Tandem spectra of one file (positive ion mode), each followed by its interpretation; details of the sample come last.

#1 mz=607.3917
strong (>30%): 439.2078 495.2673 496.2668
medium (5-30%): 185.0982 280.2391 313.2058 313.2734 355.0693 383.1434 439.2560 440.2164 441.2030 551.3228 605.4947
Ion formula probably C38H56O4P+. A better scan would help confirm this. Retention time: 637 s.

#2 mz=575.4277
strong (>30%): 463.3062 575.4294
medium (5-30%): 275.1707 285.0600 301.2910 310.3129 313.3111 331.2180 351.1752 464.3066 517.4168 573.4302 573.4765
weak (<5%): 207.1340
Ion formula probably C33H60NaO6+. A better scan would help confirm this. Retention time: 639 s.

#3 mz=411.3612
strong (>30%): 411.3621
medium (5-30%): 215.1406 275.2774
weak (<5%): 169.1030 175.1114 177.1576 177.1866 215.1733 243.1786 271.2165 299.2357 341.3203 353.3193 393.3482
Ion formula probably C29H47O+. A better scan would help confirm this. Retention time: 634 s.

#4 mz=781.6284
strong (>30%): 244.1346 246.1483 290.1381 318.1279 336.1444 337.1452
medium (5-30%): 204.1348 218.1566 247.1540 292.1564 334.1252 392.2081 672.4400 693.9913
Ion formula probably C45H85N2O8+. This ion alone may not settle the call. Confidence 0.57. Retention time: 657 s.
Annotated peaks: m/z 246.1483 C15H20NO2+; m/z 290.1381 C16H20NO4+; m/z 292.1564 C19H20N2O+•; m/z 336.1444 C17H22NO6+; m/z 392.2081 C21H30NO6+

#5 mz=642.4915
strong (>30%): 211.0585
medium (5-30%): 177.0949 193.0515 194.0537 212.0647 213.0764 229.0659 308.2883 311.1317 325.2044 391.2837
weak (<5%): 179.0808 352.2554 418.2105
Ion formula probably C36H68NO8+. This ion alone may not settle the call. Retention time: 624 s.

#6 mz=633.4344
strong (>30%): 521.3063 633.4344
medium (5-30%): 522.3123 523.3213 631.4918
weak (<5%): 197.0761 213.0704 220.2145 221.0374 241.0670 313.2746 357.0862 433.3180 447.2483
Ion formula probably C35H62NaO8+. A better scan would help confirm this. Retention time: 613 s.

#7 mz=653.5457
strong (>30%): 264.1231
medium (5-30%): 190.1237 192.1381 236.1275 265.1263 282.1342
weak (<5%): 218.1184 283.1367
Ion formula probably C38H73N2O6+. This ion alone may not settle the call. Confidence 0.74. Retention time: 631 s.
Annotated peaks: m/z 192.1381 C12H18NO+; m/z 218.1184 C13H16NO2+; m/z 236.1275 C13H18NO3+; m/z 264.1231 C14H18NO4+; m/z 282.1342 C14H20NO5+

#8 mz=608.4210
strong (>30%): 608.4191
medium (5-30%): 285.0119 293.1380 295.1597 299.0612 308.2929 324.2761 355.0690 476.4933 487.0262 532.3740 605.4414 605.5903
Ion formula probably C36H60NNaO3P+. This ion alone may not settle the call. Retention time: 644 s.

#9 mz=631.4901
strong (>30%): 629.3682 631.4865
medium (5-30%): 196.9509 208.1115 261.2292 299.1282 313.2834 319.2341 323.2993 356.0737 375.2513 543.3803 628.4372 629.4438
Ion formula probably C37H68NaO6+. This ion alone may not settle the call. Retention time: 638 s.

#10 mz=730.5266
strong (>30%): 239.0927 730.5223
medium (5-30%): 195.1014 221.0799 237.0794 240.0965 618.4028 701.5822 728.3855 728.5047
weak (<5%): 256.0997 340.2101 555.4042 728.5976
Ion formula probably C44H68N5O4+. Confidence 0.52. Retention time: 612 s.
Annotated peaks: m/z 195.1014 C11H15O3+; m/z 221.0799 C12H13O4+; m/z 237.0794 C15H11NO2+•; m/z 239.0927 C13H11N4O+; m/z 256.0997 C18H12N2+•; m/z 340.2101 C16H28N4O4+•; m/z 555.4042 C36H51N4O+; m/z 618.4028 C36H52N5O4+; m/z 730.5223 C44H68N5O4+ (precursor)
Candidates for C44H67N5O4 [M+H]+, with the chance of each: Ibrexafungerp, CC(C)C(C)C1(C)CCC2(C)C3CCC4C5(COCC4(C)C(OCC(C)(N)C(C)(C)C)C(n4ncnc4-c4ccncc4)C5)C3=CCC2(C)C1C(=O)O: 0.46; other: 0.54

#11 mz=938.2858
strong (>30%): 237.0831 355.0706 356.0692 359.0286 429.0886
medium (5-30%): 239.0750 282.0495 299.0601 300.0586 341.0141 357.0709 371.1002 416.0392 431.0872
Likely siloxane background ion. Confidence 0.95. Retention time: 653 s.

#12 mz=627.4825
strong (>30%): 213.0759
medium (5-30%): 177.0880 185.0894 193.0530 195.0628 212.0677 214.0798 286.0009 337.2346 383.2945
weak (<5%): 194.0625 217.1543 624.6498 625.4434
Ion formula probably C36H67O8+. This ion alone may not settle the call. Confidence 0.58. Retention time: 620 s.
Annotated peaks: m/z 213.0759 C10H13O5+

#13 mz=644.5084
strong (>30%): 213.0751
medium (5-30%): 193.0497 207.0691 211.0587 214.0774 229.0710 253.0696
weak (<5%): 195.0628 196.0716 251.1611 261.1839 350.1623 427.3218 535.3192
Ion formula probably C36H70NO8+. A better scan would help confirm this. Confidence 0.69. Retention time: 618 s.
Annotated peaks: m/z 193.0497 C10H9O4+; m/z 213.0751 C10H13O5+; m/z 229.0710 C10H13O6+; m/z 253.0696 C12H13O6+

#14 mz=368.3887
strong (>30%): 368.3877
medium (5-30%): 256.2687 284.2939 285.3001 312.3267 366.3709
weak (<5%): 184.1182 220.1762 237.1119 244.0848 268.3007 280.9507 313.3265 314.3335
Ion formula C24H50NO+; adduct and structure open. A better scan would help confirm this. Retention time: 611 s.

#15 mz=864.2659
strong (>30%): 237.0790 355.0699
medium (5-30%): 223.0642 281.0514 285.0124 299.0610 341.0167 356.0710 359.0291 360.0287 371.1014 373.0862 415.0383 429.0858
Likely siloxane background ion. Confidence 0.95. Retention time: 630 s.

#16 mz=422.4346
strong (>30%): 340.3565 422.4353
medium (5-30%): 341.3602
Likely N-cyclohexyldocosanamide, CCCCCCCCCCCCCCCCCCCCCC(=O)NC1CCCCC1 or a close isomer (C28H55NO, [M+H]+). Confidence 0.74. Retention time: 649 s.
Annotated peaks: m/z 340.3565 C22H46NO+; m/z 422.4353 C28H56NO+ (precursor)
Candidates for C28H55NO [M+H]+, with the chance of each: N-cyclohexyldocosanamide, CCCCCCCCCCCCCCCCCCCCCC(=O)NC1CCCCC1: 0.74; other: 0.26

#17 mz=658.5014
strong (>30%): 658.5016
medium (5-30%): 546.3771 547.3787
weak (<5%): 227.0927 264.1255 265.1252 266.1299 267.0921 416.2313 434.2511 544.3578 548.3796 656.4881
Ion formula probably C38H69NNaO6+. This ion alone may not settle the call. Confidence 0.77. Retention time: 630 s.
Annotated peaks: m/z 266.1299 C18H18O2+•; m/z 434.2511 C22H37NNaO6+; m/z 544.3578 C30H51NNaO6+; m/z 546.3771 C30H53NNaO6+; m/z 658.5016 C38H69NNaO6+ (precursor)

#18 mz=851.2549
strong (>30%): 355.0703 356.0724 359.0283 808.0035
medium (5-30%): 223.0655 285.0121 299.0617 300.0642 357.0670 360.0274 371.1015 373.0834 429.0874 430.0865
Likely siloxane background ion. Confidence 0.95. Retention time: 626 s.

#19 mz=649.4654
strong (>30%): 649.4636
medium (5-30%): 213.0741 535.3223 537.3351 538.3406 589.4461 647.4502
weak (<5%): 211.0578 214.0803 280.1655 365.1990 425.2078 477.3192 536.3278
Ion formula probably C36H66NaO8+. This ion alone may not settle the call. Retention time: 619 s.

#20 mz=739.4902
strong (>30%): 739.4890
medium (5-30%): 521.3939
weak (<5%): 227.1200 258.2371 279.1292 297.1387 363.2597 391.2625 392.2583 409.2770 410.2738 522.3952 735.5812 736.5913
Ion formula probably C41H72O9P+. This ion alone may not settle the call. Retention time: 659 s.

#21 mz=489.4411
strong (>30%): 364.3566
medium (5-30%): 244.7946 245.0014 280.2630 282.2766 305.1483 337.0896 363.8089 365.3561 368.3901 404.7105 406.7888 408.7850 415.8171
Ion formula probably C31H57N2O2+. Class: Fatty Acyls. Confidence 0.80. Retention time: 612 s.
Annotated peaks: m/z 280.2630 C18H34NO+; m/z 364.3566 C24H46NO+; m/z 368.3901 C24H50NO+

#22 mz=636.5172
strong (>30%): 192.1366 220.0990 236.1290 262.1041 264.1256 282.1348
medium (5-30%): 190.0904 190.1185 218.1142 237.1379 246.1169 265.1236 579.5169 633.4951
Ion formula probably C38H70NO6+. A better scan would help confirm this. Retention time: 628 s.

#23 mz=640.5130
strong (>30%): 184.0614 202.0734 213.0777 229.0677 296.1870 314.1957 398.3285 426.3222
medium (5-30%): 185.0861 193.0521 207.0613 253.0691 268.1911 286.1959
Ion formula probably C37H70NO7+. A better scan would help confirm this. Retention time: 618 s.

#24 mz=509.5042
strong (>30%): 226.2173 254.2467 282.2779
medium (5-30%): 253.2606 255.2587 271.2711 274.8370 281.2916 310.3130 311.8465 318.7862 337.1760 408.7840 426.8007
Ion formula probably C32H65N2O2+. A better scan would help confirm this. Confidence 0.73. Retention time: 637 s.
Annotated peaks: m/z 226.2173 C14H28NO+; m/z 254.2467 C16H32NO+; m/z 282.2779 C18H36NO+

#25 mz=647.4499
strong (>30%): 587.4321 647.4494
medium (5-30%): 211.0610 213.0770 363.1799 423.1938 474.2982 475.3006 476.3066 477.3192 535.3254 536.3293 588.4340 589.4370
Ion formula probably C36H64NaO8+. A better scan would help confirm this. Confidence 0.71. Retention time: 623 s.
Annotated peaks: m/z 475.3006 C26H44NaO6+; m/z 535.3254 C28H48NaO8+; m/z 587.4321 C36H59O6+; m/z 647.4494 C36H64NaO8+ (precursor)

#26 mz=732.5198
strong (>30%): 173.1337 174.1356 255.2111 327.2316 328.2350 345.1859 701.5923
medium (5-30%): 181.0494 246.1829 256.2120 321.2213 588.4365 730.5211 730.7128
Ion formula C46H70NO6+; adduct and structure open. Retention time: 625 s.

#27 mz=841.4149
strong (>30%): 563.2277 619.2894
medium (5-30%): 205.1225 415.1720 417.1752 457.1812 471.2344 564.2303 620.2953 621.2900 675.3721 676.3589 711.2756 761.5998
Tentatively CC(C)(C)c1cc(CCC(=O)OCC(COC(=O)CCc2ccc(O)cc2)(COC(=O)CCc2ccc(O)cc2)COC(=O)CCc2ccc(O)cc2)cc(C(C)(C)C)c1O (C49H60O12, [M+H]+). Class: Carboxylic acids and derivatives. A better scan would help confirm this. Confidence 0.59. Retention time: 647 s.
Annotated peaks: m/z 205.1225 C13H17O2+; m/z 417.1752 C19H29O10+; m/z 457.1812 C32H25O3+; m/z 563.2277 C32H35O9+; m/z 619.2894 C36H43O9+; m/z 621.2900 C32H45O12+; m/z 675.3721 C37H55O11+; m/z 676.3589 C40H52O9+•
Candidates for C49H60O12 [M+H]+, with the chance of each: CC(C)(C)c1cc(CCC(=O)OCC(COC(=O)CCc2ccc(O)cc2)(COC(=O)CCc2ccc(O)cc2)COC(=O)CCc2ccc(O)cc2)cc(C(C)(C)C)c1O: 0.59; other: 0.41

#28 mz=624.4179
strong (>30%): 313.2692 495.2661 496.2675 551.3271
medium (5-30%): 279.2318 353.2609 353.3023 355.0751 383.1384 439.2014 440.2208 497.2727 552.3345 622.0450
Ion formula probably C38H59NO4P+. This ion alone may not settle the call. Confidence 0.77. Retention time: 637 s.
Annotated peaks: m/z 439.2014 C26H32O4P+; m/z 495.2661 C30H40O4P+; m/z 551.3271 C34H48O4P+; m/z 552.3345 C34H49O4P+•

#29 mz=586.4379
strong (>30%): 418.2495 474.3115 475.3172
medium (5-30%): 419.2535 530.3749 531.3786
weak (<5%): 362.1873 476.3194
Ion C36H61NO3P+, likely [M+H]+ of C36H60NO3P; structure open. Class: Benzene and substituted derivatives. Confidence 0.82. Retention time: 643 s.
Annotated peaks: m/z 362.1873 C20H29NO3P+; m/z 418.2495 C24H37NO3P+; m/z 474.3115 C28H45NO3P+; m/z 530.3749 C32H53NO3P+
Candidates for C36H60NO3P [M+H]+, with the chance of each: CCCCN(CCCC)P(=O)(Oc1ccc(C(C)(C)C)cc1C(C)(C)C)Oc1ccc(C(C)(C)C)cc1C(C)(C)C (in silico): 0.11; CC(C)(C)c1cc(C(C)(C)C)c(OP(N)(=O)Oc2c(C(C)(C)C)cc(C(C)(C)C)cc2C(C)(C)C)c(C(C)(C)C)c1 (in silico): 0.03; other: 0.86

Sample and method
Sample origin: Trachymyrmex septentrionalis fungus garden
Mass spectrometer: maXis
This injection: extract: dichloromethane/methanol; method: C18 reversed phase, ESI, maXis Q-TOF; material: fungus garden
Title: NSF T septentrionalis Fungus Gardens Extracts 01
